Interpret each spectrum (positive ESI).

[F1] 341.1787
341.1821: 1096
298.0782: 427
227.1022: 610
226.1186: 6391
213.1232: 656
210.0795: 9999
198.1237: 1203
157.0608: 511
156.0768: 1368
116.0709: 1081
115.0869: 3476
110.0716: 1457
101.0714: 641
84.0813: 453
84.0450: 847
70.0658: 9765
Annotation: Fragments with one fitting formula: 157.0608 C6H9N2O3+, 156.0768 C6H10N3O2+, 116.0709 C5H10NO2+, 115.0869 C5H11N2O+, 110.0716 C5H8N3+, 101.0714 C4H9N2O+, 84.0450 C4H6NO+. tR 119 s.

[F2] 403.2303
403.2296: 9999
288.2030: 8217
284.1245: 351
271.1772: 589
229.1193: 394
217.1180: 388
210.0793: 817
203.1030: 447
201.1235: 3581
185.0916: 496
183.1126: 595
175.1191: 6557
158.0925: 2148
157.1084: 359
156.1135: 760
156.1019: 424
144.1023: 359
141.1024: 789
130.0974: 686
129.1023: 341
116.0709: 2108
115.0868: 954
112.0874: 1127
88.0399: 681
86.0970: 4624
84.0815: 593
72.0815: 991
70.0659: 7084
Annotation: Tentatively aspartylleucylarginine, CC(C)CC(NC(=O)C(N)CC(=O)O)C(=O)NC(CCCN=C(N)N)C(=O)O or a related isomer (C16H30N6O6, [M+H]+). Class: Polypeptides. tR 121 s.
Peak formulas, by exact mass: 70.0659 C4H8N+; 72.0815 C4H10N+; 84.0815 C5H10N+; 86.0970 C5H12N+; 88.0399 C3H6NO2+; 112.0874 C5H10N3+; 115.0868 C5H11N2O+; 116.0709 C5H10NO2+; 129.1023 C6H13N2O+; 130.0974 C5H12N3O+; 141.1024 C7H13N2O+; 144.1023 C7H14NO2+; 156.1019 C8H14NO2+; 156.1135 C7H14N3O+; 157.1084 C6H13N4O+; 158.0925 C6H12N3O2+; 175.1191 C6H15N4O2+; 183.1126 C9H15N2O2+; 185.0916 C8H13N2O3+; 201.1235 C9H17N2O3+; 203.1030 C8H15N2O4+; 217.1180 C9H17N2O4+; 229.1193 C10H17N2O4+; 271.1772 C12H23N4O3+; 284.1245 C12H18N3O5+; 288.2030 C12H26N5O3+; 403.2296 C16H31N6O6+ (precursor)
Possible structures for C16H30N6O6 [M+H]+ (probability): 29% aspartylleucylarginine, CC(C)CC(NC(=O)C(N)CC(=O)O)C(=O)NC(CCCN=C(N)N)C(=O)O; 10% Asp-Ile-Arg, CCC(C)C(NC(=O)C(N)CC(=O)O)C(=O)NC(CCCN=C(N)N)C(=O)O; 61% other

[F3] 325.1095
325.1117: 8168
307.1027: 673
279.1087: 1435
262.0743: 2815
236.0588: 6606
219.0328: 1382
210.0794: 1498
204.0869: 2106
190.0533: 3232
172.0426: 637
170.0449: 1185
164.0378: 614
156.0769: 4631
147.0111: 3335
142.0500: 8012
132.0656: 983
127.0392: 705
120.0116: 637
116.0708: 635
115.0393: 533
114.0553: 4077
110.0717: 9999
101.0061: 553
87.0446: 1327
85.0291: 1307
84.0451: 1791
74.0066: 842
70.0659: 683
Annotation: Fragments with one fitting formula: 156.0769 C6H10N3O2+, 127.0392 C6H7O3+, 116.0708 C5H10NO2+, 115.0393 C5H7O3+, 114.0553 C5H8NO2+, 110.0717 C5H8N3+, 87.0446 C4H7O2+, 85.0291 C4H5O2+, 84.0451 C4H6NO+. tR 123 s.

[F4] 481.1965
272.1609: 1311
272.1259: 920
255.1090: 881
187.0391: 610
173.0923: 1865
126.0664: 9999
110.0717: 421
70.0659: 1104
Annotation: Fragments with one fitting formula: 173.0923 C7H13N2O3+, 126.0664 C5H8N3O+. tR 124 s.

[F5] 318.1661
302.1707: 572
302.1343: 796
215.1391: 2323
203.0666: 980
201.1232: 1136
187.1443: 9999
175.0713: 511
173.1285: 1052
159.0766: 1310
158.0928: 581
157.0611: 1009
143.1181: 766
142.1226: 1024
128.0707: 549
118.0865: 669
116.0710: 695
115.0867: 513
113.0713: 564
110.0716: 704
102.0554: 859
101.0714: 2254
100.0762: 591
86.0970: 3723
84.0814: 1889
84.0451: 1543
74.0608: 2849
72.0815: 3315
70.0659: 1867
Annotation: C13H24N3O6+; most likely C13H23N3O6 as [M+H]+. No structure assigned. tR 125 s.
Peak formulas, by exact mass: 70.0659 C4H8N+; 72.0815 C4H10N+; 74.0608 C3H8NO+; 84.0451 C4H6NO+; 84.0814 C5H10N+; 86.0970 C5H12N+; 100.0762 C5H10NO+; 101.0714 C4H9N2O+; 102.0554 C4H8NO2+; 110.0716 C5H8N3+; 113.0713 C5H9N2O+; 115.0867 C5H11N2O+; 116.0710 C5H10NO2+; 118.0865 C5H12NO2+; 128.0707 C6H10NO2+; 142.1226 C8H16NO+; 143.1181 C7H15N2O+; 157.0611 C6H9N2O3+; 158.0928 C6H12N3O2+; 159.0766 C6H11N2O3+; 173.1285 C8H17N2O2+; 175.0713 C6H11N2O4+; 187.1443 C9H19N2O2+; 201.1232 C9H17N2O3+; 203.0666 C7H11N2O5+; 215.1391 C10H19N2O3+; 302.1343 C12H20N3O6+

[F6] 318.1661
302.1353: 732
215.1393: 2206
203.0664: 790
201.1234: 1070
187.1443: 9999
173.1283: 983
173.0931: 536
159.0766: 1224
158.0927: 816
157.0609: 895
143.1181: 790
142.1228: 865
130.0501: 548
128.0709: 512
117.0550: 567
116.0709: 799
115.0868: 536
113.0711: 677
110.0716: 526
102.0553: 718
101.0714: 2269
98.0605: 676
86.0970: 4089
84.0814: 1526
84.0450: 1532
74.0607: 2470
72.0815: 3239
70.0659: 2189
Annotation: C13H24N3O6+; most likely C13H23N3O6 as [M+H]+. No structure assigned. tR 126 s.
Peak formulas, by exact mass: 70.0659 C4H8N+; 72.0815 C4H10N+; 74.0607 C3H8NO+; 84.0450 C4H6NO+; 84.0814 C5H10N+; 86.0970 C5H12N+; 98.0605 C5H8NO+; 101.0714 C4H9N2O+; 102.0553 C4H8NO2+; 110.0716 C5H8N3+; 113.0711 C5H9N2O+; 115.0868 C5H11N2O+; 116.0709 C5H10NO2+; 117.0550 C5H9O3+; 128.0709 C6H10NO2+; 130.0501 C5H8NO3+; 142.1228 C8H16NO+; 143.1181 C7H15N2O+; 157.0609 C6H9N2O3+; 158.0927 C6H12N3O2+; 159.0766 C6H11N2O3+; 173.0931 C7H13N2O3+; 173.1283 C8H17N2O2+; 187.1443 C9H19N2O2+; 201.1234 C9H17N2O3+; 203.0664 C7H11N2O5+; 215.1393 C10H19N2O3+; 302.1353 C12H20N3O6+

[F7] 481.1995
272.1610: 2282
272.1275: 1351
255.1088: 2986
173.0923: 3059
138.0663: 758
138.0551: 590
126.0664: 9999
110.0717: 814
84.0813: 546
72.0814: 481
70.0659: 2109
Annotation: Fragments with one fitting formula: 173.0923 C7H13N2O3+, 138.0663 C6H8N3O+, 138.0551 C7H8NO2+, 126.0664 C5H8N3O+, 110.0717 C5H8N3+, 84.0813 C5H10N+. tR 128 s.

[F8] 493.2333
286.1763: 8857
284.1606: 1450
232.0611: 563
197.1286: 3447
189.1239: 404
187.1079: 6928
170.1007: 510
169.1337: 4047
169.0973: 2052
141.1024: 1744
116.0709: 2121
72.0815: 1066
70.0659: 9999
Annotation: Fragments with one fitting formula: 169.1337 C9H17N2O+, 169.0973 C8H13N2O2+, 141.1024 C7H13N2O+, 116.0709 C5H10NO2+. tR 131 s.

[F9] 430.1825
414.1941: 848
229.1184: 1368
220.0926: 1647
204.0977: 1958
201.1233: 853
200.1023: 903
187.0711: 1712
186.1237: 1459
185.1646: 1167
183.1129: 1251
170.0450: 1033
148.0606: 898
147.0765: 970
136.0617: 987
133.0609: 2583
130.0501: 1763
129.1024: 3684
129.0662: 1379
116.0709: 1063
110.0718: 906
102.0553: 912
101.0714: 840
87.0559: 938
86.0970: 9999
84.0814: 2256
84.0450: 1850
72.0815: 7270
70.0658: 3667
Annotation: Fragments with one fitting formula: 170.0450 C7H8NO4+, 148.0606 C5H10NO4+, 147.0765 C5H11N2O3+, 136.0617 C5H6N5+, 130.0501 C5H8NO3+, 129.1024 C6H13N2O+, 129.0662 C5H9N2O2+, 116.0709 C5H10NO2+, 110.0718 C5H8N3+, 102.0553 C4H8NO2+, 101.0714 C4H9N2O+, 87.0559 C3H7N2O+, 86.0970 C5H12N+, 84.0814 C5H10N+, 84.0450 C4H6NO+, 70.0658 C4H8N+. tR 143 s.

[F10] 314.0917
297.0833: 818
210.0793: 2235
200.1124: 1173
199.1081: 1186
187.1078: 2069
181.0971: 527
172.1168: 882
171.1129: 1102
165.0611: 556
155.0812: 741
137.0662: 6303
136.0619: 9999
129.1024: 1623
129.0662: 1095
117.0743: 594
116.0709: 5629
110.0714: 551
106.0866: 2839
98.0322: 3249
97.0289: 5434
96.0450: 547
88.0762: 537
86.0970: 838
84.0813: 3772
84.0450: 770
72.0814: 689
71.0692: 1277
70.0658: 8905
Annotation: Tentatively 5'-Deoxy-5'-(methylsulfinyl)adenosine, C[S+]([O-])CC1OC(n2cnc3c(N)ncnc32)C(O)C1O or a related isomer (C11H15N5O4S, [M+H]+). This scan alone may not settle the call. tR 144 s.
Peak formulas, by exact mass: 70.0658 C4H8N+; 72.0814 C4H10N+; 84.0450 C4H6NO+; 84.0813 C5H10N+; 86.0970 C5H12N+; 88.0762 C4H10NO+; 96.0450 C5H6NO+; 97.0289 C5H5O2+; 106.0866 C4H12NO2+; 110.0714 C5H8N3+; 116.0709 C5H10NO2+; 129.0662 C5H9N2O2+; 129.1024 C6H13N2O+; 136.0619 C5H6N5+; 155.0812 C7H11N2O2+; 171.1129 C8H15N2O2+; 181.0971 C9H13N2O2+; 187.1078 C8H15N2O3+; 199.1081 C9H15N2O3+
Possible structures for C11H15N5O4S [M+H]+ (probability): 29% 5'-Deoxy-5'-(methylsulfinyl)adenosine, C[S+]([O-])CC1OC(n2cnc3c(N)ncnc32)C(O)C1O; 71% other

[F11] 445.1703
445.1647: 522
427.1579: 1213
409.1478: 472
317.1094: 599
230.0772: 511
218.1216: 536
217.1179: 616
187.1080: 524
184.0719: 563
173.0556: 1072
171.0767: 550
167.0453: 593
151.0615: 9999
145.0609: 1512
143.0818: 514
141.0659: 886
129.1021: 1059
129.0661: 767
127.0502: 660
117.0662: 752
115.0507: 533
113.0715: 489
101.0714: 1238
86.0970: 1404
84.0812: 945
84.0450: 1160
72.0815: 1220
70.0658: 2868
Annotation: Fragments with one fitting formula: 173.0556 C6H9N2O4+, 171.0767 C7H11N2O3+, 151.0615 C6H7N4O+, 145.0609 C5H9N2O3+, 143.0818 C6H11N2O2+, 141.0659 C6H9N2O2+, 129.1021 C6H13N2O+, 129.0661 C5H9N2O2+, 127.0502 C5H7N2O2+, 117.0662 C4H9N2O2+, 115.0507 C4H7N2O2+, 101.0714 C4H9N2O+, 86.0970 C5H12N+, 84.0812 C5H10N+, 84.0450 C4H6NO+. tR 148 s.

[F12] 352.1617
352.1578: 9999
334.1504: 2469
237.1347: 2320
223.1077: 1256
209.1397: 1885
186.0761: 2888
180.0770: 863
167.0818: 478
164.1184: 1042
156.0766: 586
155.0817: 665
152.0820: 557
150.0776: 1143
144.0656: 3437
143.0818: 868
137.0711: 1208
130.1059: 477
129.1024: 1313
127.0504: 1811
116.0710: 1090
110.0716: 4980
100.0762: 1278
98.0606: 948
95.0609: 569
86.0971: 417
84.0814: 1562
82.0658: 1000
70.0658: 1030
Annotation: Candidate ion formulas, none certain: C15H22N5O5+ (90% of fragment height). Top candidate: [M+H]+ of C15H21N5O5. If C15H22N5O5+: fragments: 237.1347 C11H17N4O2+, 223.1077 C11H15N2O3+, 186.0761 C8H12NO4+, 180.0770 C8H10N3O2+, 167.0818 C8H11N2O2+, 164.1184 C9H14N3+, 156.0766 C6H10N3O2+, 155.0817 C7H11N2O2+, 152.0820 C7H10N3O+, 150.0776 C6H8N5+, 144.0656 C6H10NO3+, 143.0818 C6H11N2O2+, 137.0711 C7H9N2O+, 129.1024 C6H13N2O+, 127.0504 C5H7N2O2+, 116.0710 C5H10NO2+, 110.0716 C5H8N3+, 100.0762 C5H10NO+, 98.0606 C5H8NO+, 95.0609 C5H7N2+, 86.0971 C5H12N+, 84.0814 C5H10N+, 82.0658 C5H8N+, 70.0658 C4H8N+. tR 148 s.

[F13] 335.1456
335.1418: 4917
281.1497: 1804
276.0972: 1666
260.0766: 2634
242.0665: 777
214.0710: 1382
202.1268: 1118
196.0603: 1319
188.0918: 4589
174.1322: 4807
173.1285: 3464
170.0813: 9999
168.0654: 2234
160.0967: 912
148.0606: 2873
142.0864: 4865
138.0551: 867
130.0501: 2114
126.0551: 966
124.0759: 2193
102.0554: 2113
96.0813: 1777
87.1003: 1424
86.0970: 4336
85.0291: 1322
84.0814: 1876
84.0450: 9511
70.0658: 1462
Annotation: Fragments with one fitting formula: 173.1285 C8H17N2O2+, 170.0813 C8H12NO3+, 168.0654 C8H10NO3+, 160.0967 C7H14NO3+, 148.0606 C5H10NO4+, 142.0864 C7H12NO2+, 138.0551 C7H8NO2+, 130.0501 C5H8NO3+, 126.0551 C6H8NO2+, 124.0759 C7H10NO+, 102.0554 C4H8NO2+, 96.0813 C6H10N+, 86.0970 C5H12N+, 85.0291 C4H5O2+, 84.0814 C5H10N+, 84.0450 C4H6NO+, 70.0658 C4H8N+. Candidate ion formulas, none certain: C14H27N2O3S2+ (67% of fragment height); C13H23N2O8+ (83% of fragment height). tR 152 s.

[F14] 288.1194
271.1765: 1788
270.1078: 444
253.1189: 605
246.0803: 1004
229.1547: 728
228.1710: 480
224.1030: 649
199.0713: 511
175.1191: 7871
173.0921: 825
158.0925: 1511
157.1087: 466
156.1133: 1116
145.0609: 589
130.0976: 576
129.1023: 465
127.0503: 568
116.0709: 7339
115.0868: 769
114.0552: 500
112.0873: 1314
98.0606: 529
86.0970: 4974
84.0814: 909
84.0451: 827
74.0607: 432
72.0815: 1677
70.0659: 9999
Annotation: Neutral losses: C6H8O6 to 112.0873. Fragments with one fitting formula: 173.0921 C7H13N2O3+, 158.0925 C6H12N3O2+, 156.1133 C7H14N3O+, 145.0609 C5H9N2O3+, 130.0976 C5H12N3O+, 127.0503 C5H7N2O2+, 116.0709 C5H10NO2+, 115.0868 C5H11N2O+, 114.0552 C5H8NO2+, 112.0873 C5H10N3+, 98.0606 C5H8NO+, 86.0970 C5H12N+, 84.0814 C5H10N+, 84.0451 C4H6NO+. tR 153 s.

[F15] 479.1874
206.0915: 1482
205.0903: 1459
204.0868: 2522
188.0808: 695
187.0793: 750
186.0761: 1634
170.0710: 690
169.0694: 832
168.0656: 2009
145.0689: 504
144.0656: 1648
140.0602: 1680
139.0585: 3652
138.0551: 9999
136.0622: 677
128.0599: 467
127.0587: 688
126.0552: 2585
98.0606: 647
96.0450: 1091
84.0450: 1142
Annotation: [M+H-H2O]+ of C19H32N2O13; probably (NAG)(NAM)-None, CC(=O)NC1C(OC2C(CO)OC(O)C(NC(C)=O)C2OC(C)C(=O)O)OC(CO)C(O)C1O or a near isomer. Class: Organooxygen compounds. tR 154 s.
Peak formulas, by exact mass: 84.0450 C4H6NO+; 96.0450 C5H6NO+; 98.0606 C5H8NO+; 126.0552 C6H8NO2+; 138.0551 C7H8NO2+; 144.0656 C6H10NO3+; 168.0656 C8H10NO3+; 186.0761 C8H12NO4+; 204.0868 C8H14NO5+
Possible structures (probability): 14% (NAG)(NAM)-None, CC(=O)NC1C(OC2C(CO)OC(O)C(NC(C)=O)C2OC(C)C(=O)O)OC(CO)C(O)C1O as [M+H-H2O]+; 4% (NAG)(anNAM)-None, CC(=O)NC1C(OC2C3COC(O3)C(NC(C)=O)C2OC(C)C(=O)O)OC(CO)C(O)C1O as [M+H]+; 82% other

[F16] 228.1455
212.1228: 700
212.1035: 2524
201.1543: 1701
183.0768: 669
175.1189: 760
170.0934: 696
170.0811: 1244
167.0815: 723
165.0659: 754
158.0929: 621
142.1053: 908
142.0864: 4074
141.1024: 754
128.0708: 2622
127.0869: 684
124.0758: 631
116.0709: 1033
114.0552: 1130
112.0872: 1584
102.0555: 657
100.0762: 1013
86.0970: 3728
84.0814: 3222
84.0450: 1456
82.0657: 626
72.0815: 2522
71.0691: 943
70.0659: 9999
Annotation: Ion formula probably C9H18N5O2+. This spectrum alone may not be enough to confirm it. tR 154 s.
Peak formulas, by exact mass: 70.0659 C4H8N+; 72.0815 C4H10N+; 82.0657 C5H8N+; 84.0450 C4H6NO+; 84.0814 C5H10N+; 86.0970 C5H12N+; 100.0762 C5H10NO+; 102.0555 C4H8NO2+; 112.0872 C5H10N3+; 114.0552 C5H8NO2+; 116.0709 C5H10NO2+; 124.0758 C7H10NO+; 127.0869 C6H11N2O+; 128.0708 C6H10NO2+; 141.1024 C7H13N2O+; 142.0864 C7H12NO2+; 158.0929 C6H12N3O2+; 167.0815 C8H11N2O2+; 170.0811 C6H10N4O2+•; 170.0934 C7H12N3O2+; 175.1189 C6H15N4O2+

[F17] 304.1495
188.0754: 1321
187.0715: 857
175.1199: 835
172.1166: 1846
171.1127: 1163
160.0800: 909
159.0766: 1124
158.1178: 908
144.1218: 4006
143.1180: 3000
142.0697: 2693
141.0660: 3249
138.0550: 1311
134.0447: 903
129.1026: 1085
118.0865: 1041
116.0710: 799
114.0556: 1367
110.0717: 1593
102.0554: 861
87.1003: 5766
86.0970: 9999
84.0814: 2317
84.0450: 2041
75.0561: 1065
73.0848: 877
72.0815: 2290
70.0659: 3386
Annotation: C12H22N3O6+; most likely C12H21N3O6 as [M+H]+. No structure assigned. This scan alone may not settle the call. tR 155 s.
Peak formulas, by exact mass: 70.0659 C4H8N+; 72.0815 C4H10N+; 75.0561 C2H7N2O+; 84.0450 C4H6NO+; 84.0814 C5H10N+; 86.0970 C5H12N+; 102.0554 C4H8NO2+; 110.0717 C5H8N3+; 114.0556 C5H8NO2+; 116.0710 C5H10NO2+; 118.0865 C5H12NO2+; 129.1026 C6H13N2O+; 134.0447 C4H8NO4+; 138.0550 C7H8NO2+; 141.0660 C6H9N2O2+; 143.1180 C7H15N2O+; 158.1178 C8H16NO2+; 159.0766 C6H11N2O3+; 171.1127 C8H15N2O2+; 187.0715 C7H11N2O4+
Possible structures for C12H21N3O6 [M+H]+ (probability): 7% Val-Ala-Asp, CC(NC(=O)C(N)C(C)C)C(=O)NC(CC(=O)O)C(=O)O; 3% Gly-Ile-Asp, CCC(C)C(NC(=O)CN)C(=O)NC(CC(=O)O)C(=O)O; 90% other

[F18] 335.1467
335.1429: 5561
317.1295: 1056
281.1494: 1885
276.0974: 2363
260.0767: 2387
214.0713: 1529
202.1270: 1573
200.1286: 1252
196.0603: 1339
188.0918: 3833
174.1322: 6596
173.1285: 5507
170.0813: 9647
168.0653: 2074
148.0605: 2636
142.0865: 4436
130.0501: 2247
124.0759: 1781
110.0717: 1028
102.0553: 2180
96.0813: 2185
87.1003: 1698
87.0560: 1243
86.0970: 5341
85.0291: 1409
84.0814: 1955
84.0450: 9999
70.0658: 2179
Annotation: Fragments with one fitting formula: 173.1285 C8H17N2O2+, 170.0813 C8H12NO3+, 148.0605 C5H10NO4+, 142.0865 C7H12NO2+, 130.0501 C5H8NO3+, 124.0759 C7H10NO+, 110.0717 C5H8N3+, 102.0553 C4H8NO2+, 96.0813 C6H10N+, 87.0560 C3H7N2O+, 86.0970 C5H12N+, 84.0814 C5H10N+, 84.0450 C4H6NO+. tR 155 s.

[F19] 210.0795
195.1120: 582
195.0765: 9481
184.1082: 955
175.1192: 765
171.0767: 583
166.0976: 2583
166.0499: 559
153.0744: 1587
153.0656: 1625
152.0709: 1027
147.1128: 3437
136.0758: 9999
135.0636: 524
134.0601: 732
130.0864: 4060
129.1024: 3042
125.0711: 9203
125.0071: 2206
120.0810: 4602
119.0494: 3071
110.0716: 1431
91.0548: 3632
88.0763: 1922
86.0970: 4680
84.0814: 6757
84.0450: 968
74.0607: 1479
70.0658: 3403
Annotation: Ion formula probably C7H16NO4S+. This spectrum alone may not be enough to confirm it. tR 156 s.

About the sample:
Sample origin: Streptomyces clavuligerus
Run details: strain: ATCC 27064
Title: Streptomyces clavuligerus Lab
